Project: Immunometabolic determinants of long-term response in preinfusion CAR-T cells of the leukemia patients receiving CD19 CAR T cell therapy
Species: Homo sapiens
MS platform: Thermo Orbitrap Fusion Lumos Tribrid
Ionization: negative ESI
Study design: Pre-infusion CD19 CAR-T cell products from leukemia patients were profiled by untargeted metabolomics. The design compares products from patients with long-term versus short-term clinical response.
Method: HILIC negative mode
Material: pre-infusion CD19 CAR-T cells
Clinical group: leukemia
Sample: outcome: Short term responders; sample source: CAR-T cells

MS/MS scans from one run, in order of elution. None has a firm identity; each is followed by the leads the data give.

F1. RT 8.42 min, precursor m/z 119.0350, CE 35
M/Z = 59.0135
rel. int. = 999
label = [C2H3O2- (C2H4O2 lost)]
Annotation: Composition C4H7O4-; not identified further. This ion alone may not settle the call. The spectrum may be mixed.

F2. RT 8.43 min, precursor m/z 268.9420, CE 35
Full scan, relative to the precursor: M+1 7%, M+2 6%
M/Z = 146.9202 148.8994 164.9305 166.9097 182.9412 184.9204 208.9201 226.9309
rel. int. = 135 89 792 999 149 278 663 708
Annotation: Likely inorganic or metal-containing ion.

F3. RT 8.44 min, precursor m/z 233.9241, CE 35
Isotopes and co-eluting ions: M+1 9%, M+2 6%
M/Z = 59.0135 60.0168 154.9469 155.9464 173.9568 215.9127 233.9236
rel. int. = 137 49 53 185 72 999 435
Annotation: Likely inorganic or metal-containing ion.
